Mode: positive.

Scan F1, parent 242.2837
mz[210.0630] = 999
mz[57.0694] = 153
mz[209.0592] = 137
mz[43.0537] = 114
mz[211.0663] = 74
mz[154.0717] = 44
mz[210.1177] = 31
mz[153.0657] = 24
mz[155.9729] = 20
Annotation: The ion is C16H36N+. Some main peaks are unassigned, so the spectrum may be mixed. Observed at 2.2 min.

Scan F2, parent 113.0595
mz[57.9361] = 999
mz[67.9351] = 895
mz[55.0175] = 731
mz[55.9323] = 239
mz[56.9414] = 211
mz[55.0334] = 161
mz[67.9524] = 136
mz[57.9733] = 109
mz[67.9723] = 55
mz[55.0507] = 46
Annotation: Tentative composition C6H9O2+. Some main peaks are unassigned, so the spectrum may be mixed. Observed at 2.1 min.

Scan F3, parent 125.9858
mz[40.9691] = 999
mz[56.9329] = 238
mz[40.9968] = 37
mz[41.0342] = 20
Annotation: Likely inorganic or metal-containing ion. Confidence 0.80. Observed at 2.0 min.

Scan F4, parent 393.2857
mz[57.0695] = 999 "C4H9+"
mz[209.1283] = 307 "C11H17N2O2+"
mz[302.1863] = 306 "C19H26O3+•"
mz[292.2022] = 273 "C16H26N3O2+"
mz[376.2586] = 207 "C21H34N3O3+"
mz[218.1290] = 192 "C12H16N3O+"
mz[275.1747] = 185 "C16H23N2O2+"
mz[293.1857] = 117 "C16H25N2O3+"
mz[126.0555] = 69 "C6H8NO2+"
mz[219.1147] = 61
mz[191.1178] = 51 "C11H15N2O+"
mz[125.0704] = 43 "C6H9N2O+"
mz[210.1124] = 32
mz[208.1436] = 30
mz[41.0378] = 30
mz[294.1895] = 23
mz[343.2243] = 21
Annotation: Likely CC(C)(C)C(=O)Nc1cc(NC(=O)C(C)(C)C)cc(NC(=O)C(C)(C)C)c1 (C21H33N3O3, [M+NH4]+). Confidence 0.71. Observed at 2.3 min.
Possible structures for C21H33N3O3 [M+NH4]+ (probability): CC(C)(C)C(=O)Nc1cc(NC(=O)C(C)(C)C)cc(NC(=O)C(C)(C)C)c1, p=71%; CC(C)(C)C(=O)Nc1cccc(NC(=O)C(C)(C)C)c1NC(=O)C(C)(C)C, p=4%; none of these, p=25%

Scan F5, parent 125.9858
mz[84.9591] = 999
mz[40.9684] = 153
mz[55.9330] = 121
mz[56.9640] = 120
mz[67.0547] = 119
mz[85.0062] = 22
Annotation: Likely inorganic or metal-containing ion. Confidence 0.80. Observed at 2.3 min.

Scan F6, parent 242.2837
mz[242.2836] = 999 "C16H36N+ precursor"
mz[57.0696] = 227 "C4H9+"
mz[71.0850] = 104 "C5H11+"
mz[85.1008] = 94 "C6H13+"
mz[201.0664] = 36
mz[185.0565] = 36
mz[81.0684] = 32
mz[115.9768] = 29
mz[99.1173] = 20 "C7H15+"
mz[109.1000] = 18
mz[179.0750] = 18
mz[157.0047] = 18
mz[159.9682] = 17
mz[156.0749] = 13
mz[193.0827] = 12
mz[41.0372] = 11
mz[225.1453] = 9
mz[225.0609] = 6
Annotation: The ion is C16H36N+. This scan alone may not settle the call. Confidence 0.98. Observed at 1.9 min.

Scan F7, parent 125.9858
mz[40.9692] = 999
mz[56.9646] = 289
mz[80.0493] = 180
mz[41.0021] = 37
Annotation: Likely inorganic or metal-containing ion. This scan alone may not settle the call. Confidence 0.66. Observed at 2.1 min.

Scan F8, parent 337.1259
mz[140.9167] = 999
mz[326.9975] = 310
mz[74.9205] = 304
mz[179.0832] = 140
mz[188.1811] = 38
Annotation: The ion is C15H22NaO7+. This scan alone may not settle the call. Some main peaks are unassigned, so the spectrum may be mixed. Observed at 2.1 min.

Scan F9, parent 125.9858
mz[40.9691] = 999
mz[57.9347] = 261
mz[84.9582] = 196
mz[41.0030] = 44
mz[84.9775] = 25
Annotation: Likely inorganic or metal-containing ion. This scan alone may not settle the call. Confidence 0.63. Observed at 2.0 min.

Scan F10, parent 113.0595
mz[55.0168] = 999 "C3H3O+"
mz[113.0587] = 182 "C6H9O2+ precursor"
mz[71.9927] = 145
mz[84.9593] = 117
mz[56.0195] = 110
mz[56.9412] = 54
mz[72.0086] = 44
mz[55.9337] = 35
mz[72.0248] = 25
Annotation: The ion is C6H9O2+. This scan alone may not settle the call. Confidence 0.96. Observed at 2.0 min.

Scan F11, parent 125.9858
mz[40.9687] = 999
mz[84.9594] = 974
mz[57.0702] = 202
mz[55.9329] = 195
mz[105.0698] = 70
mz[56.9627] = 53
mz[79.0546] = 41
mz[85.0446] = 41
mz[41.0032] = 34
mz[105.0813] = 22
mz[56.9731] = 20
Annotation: Likely inorganic or metal-containing ion. Confidence 0.80. Observed at 2.0 min.

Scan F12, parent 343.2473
mz[57.0703] = 999 "C4H9+"
mz[149.1321] = 749 "C11H17+"
mz[284.2679] = 747
mz[109.1016] = 740 "C8H13+"
mz[147.1147] = 720
mz[93.0689] = 710 "C7H9+"
mz[95.0840] = 623 "C7H11+"
mz[97.0993] = 609
mz[79.0544] = 545 "C6H7+"
mz[81.0683] = 521
mz[224.1012] = 380
mz[71.0849] = 357 "C5H11+"
mz[67.0531] = 354 "C5H7+"
mz[84.0882] = 351
mz[343.2447] = 339 "C19H35O5+ precursor"
mz[269.2108] = 332 "C16H29O3+"
mz[69.0693] = 332 "C5H9+"
mz[205.1954] = 330 "C15H25+"
mz[170.0260] = 311
mz[199.0267] = 297
mz[241.2161] = 296 "C15H29O2+"
mz[151.1097] = 295
mz[233.1900] = 274 "C16H25O+"
mz[127.0741] = 262 "C7H11O2+"
mz[325.2380] = 257 "C19H33O4+"
mz[175.0193] = 232
mz[155.0862] = 232 "C12H11+"
mz[115.0740] = 214 "C6H11O2+"
mz[287.0561] = 211
mz[167.1437] = 204 "C11H19O+"
mz[111.1166] = 193 "C8H15+"
mz[235.2683] = 182
mz[322.6695] = 182
mz[83.0853] = 181 "C6H11+"
mz[125.0951] = 173 "C8H13O+"
mz[55.0537] = 168 "C4H7+"
Annotation: Tentative composition C19H35O5+. Confidence 0.83. Observed at 2.1 min.

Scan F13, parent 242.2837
mz[242.2839] = 999 "C16H36N+ precursor"
mz[85.1003] = 113 "C6H13+"
mz[57.0693] = 107 "C4H9+"
mz[43.0531] = 67 "C3H7+"
mz[71.0858] = 46 "C5H11+"
mz[173.1344] = 39
mz[159.0929] = 39
mz[160.9858] = 38
mz[150.9440] = 37
mz[193.0878] = 34
mz[207.1725] = 23
mz[166.0553] = 21
Annotation: The ion is C16H36N+. Likely class: Organonitrogen compounds. This scan alone may not settle the call. Confidence 0.95. Observed at 1.9 min.

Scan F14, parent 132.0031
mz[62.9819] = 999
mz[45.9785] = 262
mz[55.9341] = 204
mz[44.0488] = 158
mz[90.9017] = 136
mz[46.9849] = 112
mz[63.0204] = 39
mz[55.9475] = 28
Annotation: Likely inorganic or metal-containing ion. Confidence 0.80. Observed at 2.2 min.

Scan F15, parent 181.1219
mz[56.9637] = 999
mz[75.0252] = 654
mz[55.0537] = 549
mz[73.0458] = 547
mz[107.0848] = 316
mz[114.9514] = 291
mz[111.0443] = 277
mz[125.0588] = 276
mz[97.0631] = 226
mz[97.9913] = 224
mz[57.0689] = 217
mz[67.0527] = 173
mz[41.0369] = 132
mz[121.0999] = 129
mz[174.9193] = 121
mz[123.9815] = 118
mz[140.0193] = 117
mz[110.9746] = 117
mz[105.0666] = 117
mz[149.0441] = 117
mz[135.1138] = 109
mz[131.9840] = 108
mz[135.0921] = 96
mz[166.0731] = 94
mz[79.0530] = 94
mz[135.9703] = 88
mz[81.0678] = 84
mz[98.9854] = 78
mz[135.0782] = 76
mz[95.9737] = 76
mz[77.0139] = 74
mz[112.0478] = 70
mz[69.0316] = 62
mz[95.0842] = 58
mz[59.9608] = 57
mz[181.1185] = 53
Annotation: C11H17O2+; most likely C11H16O2 as [M+H]+. No structure assigned. Some main peaks are unassigned, so the spectrum may be mixed. Observed at 1.9 min.

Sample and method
Organism or sample type: Thapsia garganica
Preparation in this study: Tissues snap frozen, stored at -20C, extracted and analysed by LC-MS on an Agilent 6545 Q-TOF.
Title: Thapsia Chemical Defense
Repository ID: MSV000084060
